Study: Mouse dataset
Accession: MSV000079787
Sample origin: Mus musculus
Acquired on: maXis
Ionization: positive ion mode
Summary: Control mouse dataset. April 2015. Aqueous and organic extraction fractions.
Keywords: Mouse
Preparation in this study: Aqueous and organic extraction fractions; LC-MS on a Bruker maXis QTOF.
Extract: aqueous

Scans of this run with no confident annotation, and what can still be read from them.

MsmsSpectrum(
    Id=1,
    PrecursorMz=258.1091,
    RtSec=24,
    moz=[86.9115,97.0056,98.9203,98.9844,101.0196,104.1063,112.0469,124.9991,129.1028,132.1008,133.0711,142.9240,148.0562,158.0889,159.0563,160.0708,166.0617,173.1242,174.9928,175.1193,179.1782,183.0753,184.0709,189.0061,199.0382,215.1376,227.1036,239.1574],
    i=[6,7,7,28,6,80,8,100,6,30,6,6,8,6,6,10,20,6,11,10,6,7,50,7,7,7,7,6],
    label=["","CH6O3P+","","H4O4P+","","C5H14NO+","","C2H6O4P+","","C6H14NO2+","","","","","","","C5H13NO3P+","","","","","","","","","","",""]
)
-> Ion formula probably C8H21NO6P+.

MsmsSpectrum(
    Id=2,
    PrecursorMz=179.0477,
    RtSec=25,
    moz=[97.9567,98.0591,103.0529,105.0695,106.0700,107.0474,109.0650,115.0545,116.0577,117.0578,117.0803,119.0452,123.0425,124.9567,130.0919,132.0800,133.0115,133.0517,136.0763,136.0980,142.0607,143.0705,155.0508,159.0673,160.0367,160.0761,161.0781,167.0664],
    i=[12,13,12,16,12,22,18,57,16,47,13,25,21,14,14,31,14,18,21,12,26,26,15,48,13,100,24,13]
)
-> Precursor loses HCl to 143.0705. Fragments with one fitting formula: 143.0705 C7H11O3+, 132.0800 C9H10N+, 115.0545 C9H7+, 105.0695 C8H9+. Formula: undetermined. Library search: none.

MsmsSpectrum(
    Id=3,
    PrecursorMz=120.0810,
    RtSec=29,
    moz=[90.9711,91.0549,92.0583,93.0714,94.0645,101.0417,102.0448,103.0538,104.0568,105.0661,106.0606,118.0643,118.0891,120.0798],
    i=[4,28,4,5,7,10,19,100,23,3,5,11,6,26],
    label=["","C7H7+","","","C6H8N+","","","C8H7+","","","","","","C8H10N+ precursor"]
)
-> Ion formula C8H10N+; adduct and structure open. This scan alone may not settle the call.

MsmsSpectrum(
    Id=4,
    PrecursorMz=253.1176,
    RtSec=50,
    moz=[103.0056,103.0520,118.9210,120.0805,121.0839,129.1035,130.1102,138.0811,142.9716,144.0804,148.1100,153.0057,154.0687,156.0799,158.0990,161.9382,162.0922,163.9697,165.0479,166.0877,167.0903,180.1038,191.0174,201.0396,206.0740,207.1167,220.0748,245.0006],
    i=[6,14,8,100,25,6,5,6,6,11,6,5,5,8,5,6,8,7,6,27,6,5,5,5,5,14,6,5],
    label=["","","","C8H10N+","","","","","","C10H10N+","","","","C11H10N+","","","","","","","","","","","","","",""]
)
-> Ion C12H17N2O4+, likely [M+H]+ of C12H16N2O4; structure open.

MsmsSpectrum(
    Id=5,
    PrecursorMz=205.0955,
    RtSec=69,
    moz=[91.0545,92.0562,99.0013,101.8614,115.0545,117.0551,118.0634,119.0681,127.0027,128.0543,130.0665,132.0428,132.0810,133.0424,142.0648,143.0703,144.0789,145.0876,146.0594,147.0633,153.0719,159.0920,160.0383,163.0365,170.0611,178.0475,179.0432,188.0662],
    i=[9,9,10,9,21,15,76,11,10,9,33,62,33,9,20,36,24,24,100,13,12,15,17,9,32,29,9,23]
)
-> Ion formula probably C11H13N2O2+. The call may need more than this one scan.

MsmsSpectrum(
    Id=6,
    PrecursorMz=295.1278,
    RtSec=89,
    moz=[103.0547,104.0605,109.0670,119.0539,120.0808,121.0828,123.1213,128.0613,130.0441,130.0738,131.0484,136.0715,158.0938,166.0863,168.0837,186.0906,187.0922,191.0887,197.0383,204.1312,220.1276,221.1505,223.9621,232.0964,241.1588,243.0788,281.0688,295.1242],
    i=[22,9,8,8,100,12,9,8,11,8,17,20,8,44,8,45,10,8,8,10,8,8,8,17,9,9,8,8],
    label=["C8H7+","","","","C8H10N+","","","","","","C9H7O+","","","C9H12NO2+","","C12H12NO+","","","","","","","","C13H14NO3+","","","",""]
)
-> Tentatively Glutamylphenylalanine, NC(CCC(=O)NC(Cc1ccccc1)C(=O)O)C(=O)O (C14H18N2O5, [M+H]+).
Candidates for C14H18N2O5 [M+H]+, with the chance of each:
- 58% Glutamylphenylalanine, NC(CCC(=O)NC(Cc1ccccc1)C(=O)O)C(=O)O
- 42% not listed

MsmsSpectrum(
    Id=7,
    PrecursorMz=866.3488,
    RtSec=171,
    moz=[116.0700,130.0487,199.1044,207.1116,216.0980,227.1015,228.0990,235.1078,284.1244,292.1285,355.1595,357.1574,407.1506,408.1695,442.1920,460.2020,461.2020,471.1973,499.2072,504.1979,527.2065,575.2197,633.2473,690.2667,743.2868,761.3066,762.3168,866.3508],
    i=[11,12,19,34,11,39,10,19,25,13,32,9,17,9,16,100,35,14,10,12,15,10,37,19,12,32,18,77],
    label=["C5H10NO2+","C5H8NO3+","","C11H15N2O2+","","C10H15N2O4+","C10H10N7+","C12H15N2O3+","","","","","","","","","","","","","","","","","","C33H45N8O13+","","C36H52N9O16+ precursor"]
)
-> Ion formula probably C36H52N9O16+.
Candidates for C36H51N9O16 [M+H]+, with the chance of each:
- 12% CC(NC(=O)CNC(=O)C(CCC(=O)O)NC(=O)C1CCCN1C(=O)C(CC(=O)O)NC(=O)CNC(=O)C(C)NC(=O)C(N)Cc1ccc(O)cc1)C(=O)NC(CO)C(=O)O (in silico)
- 88% not listed

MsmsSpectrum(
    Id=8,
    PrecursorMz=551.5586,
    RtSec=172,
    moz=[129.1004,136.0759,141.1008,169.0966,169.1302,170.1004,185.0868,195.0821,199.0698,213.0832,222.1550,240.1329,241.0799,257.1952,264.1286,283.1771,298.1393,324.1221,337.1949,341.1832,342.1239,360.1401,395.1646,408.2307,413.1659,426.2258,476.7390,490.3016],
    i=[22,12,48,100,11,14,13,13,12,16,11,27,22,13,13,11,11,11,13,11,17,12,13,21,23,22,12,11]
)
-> Fragments with one fitting formula: 136.0759 C8H10NO+. Formula: undetermined. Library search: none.

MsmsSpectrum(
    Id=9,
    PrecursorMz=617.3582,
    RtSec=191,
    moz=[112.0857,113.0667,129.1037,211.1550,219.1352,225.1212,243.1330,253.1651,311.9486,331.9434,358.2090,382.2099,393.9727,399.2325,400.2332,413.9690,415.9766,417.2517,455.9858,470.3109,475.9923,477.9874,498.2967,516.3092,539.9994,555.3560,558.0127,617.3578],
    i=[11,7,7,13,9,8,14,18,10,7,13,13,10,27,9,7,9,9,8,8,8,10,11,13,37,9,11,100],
    label=["C5H10N3+","","","C10H19N4O+","C10H15N6+","","","","","","","","","","","","","C15H37N4O9+","","","","","","C22H42N7O7+","","","","C26H49N8O9+ precursor"]
)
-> Ion formula probably C26H49N8O9+.

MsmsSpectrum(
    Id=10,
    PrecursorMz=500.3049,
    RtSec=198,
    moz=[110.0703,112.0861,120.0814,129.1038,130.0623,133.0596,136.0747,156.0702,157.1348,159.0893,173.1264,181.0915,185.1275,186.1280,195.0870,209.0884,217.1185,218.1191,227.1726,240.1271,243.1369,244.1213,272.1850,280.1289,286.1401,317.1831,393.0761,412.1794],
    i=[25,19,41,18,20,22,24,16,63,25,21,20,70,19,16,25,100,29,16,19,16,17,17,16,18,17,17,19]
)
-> Fragments with one fitting formula: 120.0814 C8H10N+, 112.0861 C5H10N3+, 110.0703 C5H8N3+. Possible markers: 120.0814 (phenylalanine immonium), 110.0703 (histidine immonium). Formula: undetermined. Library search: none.

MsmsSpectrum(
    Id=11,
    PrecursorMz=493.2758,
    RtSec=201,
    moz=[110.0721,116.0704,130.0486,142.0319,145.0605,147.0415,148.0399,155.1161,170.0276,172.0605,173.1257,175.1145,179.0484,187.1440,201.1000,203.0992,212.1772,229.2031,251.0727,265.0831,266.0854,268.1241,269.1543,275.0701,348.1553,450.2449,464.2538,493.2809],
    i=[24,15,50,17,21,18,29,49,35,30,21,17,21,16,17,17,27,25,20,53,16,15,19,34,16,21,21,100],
    label=["","C5H10NO2+","C5H8NO3+","","C5H9N2O3+","C7H5N3O+•","C8H6NO2+","","","C7H10NO4+","","","C13H7O+","C9H19N2O2+","","","","","","C15H11N3O2+•","","C21H16+•","C18H21O2+","C18H11O3+","C20H20N4O2+•","","C27H34N3O4+","C28H37N4O4+ precursor"]
)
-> Ion C28H37N4O4+, likely [M+H]+ of C28H36N4O4; structure open. This scan alone may not settle the call.
Candidates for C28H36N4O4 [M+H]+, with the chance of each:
- 25% O=C1C2c3cc(ccc3OC2c2ccc(O)cc2)C2CC(O)=NCCCN1CCCCNCCCN2
- 9% O=C1CC2NCCCNCCCCN(CCCN1)C(=O)C=Cc1ccc(O)c(c1)Oc1ccc2cc1
- 8% O=C1CC2NCCCNCCCCN(CCCN1)C(=O)C1c3c(cccc32)OC1c1ccc(O)cc1
- 4% O=C1CC2NCCCCNCCCN(CCCN1)C(=O)C1c3cc2ccc3OC1c1ccc(O)cc1
- 54% not listed

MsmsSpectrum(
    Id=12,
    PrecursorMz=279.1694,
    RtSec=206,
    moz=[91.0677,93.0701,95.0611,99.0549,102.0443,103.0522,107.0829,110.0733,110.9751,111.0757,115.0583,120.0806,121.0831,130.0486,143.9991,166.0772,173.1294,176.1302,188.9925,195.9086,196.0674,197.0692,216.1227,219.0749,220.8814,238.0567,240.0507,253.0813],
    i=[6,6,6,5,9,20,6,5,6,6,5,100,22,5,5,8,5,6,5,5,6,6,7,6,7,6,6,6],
    label=["","C7H9+","C5H7N2+","C4H7N2O+","","","","","","","","C8H10N+","","C5H8NO3+","","","","","","","","","","","","","",""]
)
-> Ion C15H23N2O3+, likely [M+H]+ of C15H22N2O3; structure open.
Candidates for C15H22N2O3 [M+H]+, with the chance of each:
- 15% H-Phe-Leu-OH, CC(C)CC(NC(=O)C(N)Cc1ccccc1)C(=O)O
- 85% not listed

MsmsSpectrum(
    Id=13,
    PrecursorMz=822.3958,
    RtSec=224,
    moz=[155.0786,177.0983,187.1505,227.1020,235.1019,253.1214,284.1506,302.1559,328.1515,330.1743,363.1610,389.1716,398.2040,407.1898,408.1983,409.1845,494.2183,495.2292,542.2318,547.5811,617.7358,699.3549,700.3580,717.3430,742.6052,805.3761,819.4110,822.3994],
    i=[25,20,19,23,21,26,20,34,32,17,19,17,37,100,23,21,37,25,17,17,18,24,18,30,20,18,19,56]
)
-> Formula: undetermined. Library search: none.

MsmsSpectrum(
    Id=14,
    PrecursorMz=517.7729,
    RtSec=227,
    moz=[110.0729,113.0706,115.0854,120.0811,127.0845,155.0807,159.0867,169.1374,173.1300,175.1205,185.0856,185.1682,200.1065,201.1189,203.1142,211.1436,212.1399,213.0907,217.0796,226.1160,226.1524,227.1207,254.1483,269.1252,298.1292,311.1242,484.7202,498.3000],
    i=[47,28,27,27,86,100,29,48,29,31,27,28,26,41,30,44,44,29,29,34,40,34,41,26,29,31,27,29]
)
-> Fragments with one fitting formula: 120.0811 C8H10N+, 115.0854 C5H11N2O+, 113.0706 C5H9N2O+. Possible markers: 120.0811 (phenylalanine immonium). Formula: undetermined. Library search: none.

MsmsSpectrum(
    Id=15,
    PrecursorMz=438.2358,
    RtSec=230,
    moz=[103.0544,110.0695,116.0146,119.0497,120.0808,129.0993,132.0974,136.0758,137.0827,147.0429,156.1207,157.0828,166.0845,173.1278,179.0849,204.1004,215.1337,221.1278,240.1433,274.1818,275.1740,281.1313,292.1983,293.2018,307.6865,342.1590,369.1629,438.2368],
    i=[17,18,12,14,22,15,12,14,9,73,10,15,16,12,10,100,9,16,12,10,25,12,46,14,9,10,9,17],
    label=["C8H7+","","","C8H7O+ (piece *C=Cc1ccc(O)cc1)","C8H10N+","","","C8H10NO+","","C9H7O2+ coumaroyl acylium","","","","C8H17N2O2+","C14H11+","C12H14NO2+ (piece *CCCNC(=O)C=Cc1ccc(O)cc1)","","C12H17N2O2+ (piece *NCCCNC(=O)C=Cc1ccc(O)cc1)","","","C16H23N2O2+","C22H17+","","","","C22H20N3O+","","C25H32N3O4+ precursor"]
)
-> Likely Dicoumaroyl Spermidine, O=C(C=Cc1ccc(O)cc1)NCCCCNCCCNC(=O)C=Cc1ccc(O)cc1 (C25H31N3O4, [M+H]+).
Candidates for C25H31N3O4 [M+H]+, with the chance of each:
- 80% Dicoumaroyl Spermidine, O=C(C=Cc1ccc(O)cc1)NCCCCNCCCNC(=O)C=Cc1ccc(O)cc1
- 20% not listed

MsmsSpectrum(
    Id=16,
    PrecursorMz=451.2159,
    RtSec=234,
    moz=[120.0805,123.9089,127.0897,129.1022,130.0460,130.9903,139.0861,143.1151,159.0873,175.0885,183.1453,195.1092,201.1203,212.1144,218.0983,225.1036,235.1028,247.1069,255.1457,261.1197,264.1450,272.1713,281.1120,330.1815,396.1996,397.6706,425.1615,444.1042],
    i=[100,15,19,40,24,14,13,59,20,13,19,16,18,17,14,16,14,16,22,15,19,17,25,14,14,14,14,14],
    label=["C8H10N+","","","C6H13N2O+","","","C7H11N2O+","","C5H11N4O2+","","","","","C10H16N2O3+•","","","C7H15N4O5+","C13H15N2O3+","","","C11H22NO6+","","C13H17N2O5+","","C20H30NO7+","","",""]
)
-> Ion formula probably C21H31N4O7+. This scan alone may not settle the call.

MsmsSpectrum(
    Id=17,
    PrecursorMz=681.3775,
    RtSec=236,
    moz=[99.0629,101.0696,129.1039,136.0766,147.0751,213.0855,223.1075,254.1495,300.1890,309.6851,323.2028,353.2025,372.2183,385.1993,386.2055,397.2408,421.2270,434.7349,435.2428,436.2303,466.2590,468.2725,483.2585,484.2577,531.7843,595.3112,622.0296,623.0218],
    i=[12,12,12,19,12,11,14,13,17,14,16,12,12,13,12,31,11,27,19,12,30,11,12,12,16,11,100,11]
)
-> Fragments with one fitting formula: 147.0751 C5H11N2O3+, 101.0696 C4H9N2O+. Formula: undetermined. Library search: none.

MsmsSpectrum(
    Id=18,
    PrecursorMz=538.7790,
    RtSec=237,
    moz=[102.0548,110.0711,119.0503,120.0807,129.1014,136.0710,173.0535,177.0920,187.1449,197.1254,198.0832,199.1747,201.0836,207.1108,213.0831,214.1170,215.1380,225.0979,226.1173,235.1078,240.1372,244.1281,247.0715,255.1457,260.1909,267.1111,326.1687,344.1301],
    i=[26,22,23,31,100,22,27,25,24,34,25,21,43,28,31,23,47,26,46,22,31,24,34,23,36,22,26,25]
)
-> Fragments with one fitting formula: 120.0807 C8H10N+, 102.0548 C4H8NO2+. Possible markers: 120.0807 (phenylalanine immonium). Formula: undetermined. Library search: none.

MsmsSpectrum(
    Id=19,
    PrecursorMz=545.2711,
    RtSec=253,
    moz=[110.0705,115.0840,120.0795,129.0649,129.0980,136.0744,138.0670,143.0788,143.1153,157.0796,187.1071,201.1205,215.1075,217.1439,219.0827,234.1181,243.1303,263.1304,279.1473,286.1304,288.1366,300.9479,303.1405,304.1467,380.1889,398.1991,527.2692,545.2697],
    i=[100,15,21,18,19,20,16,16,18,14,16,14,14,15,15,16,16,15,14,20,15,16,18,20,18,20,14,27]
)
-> Fragments with one fitting formula: 129.0649 C5H9N2O2+, 110.0705 C5H8N3+. Possible markers: 110.0705 (histidine immonium). Formula: undetermined. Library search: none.
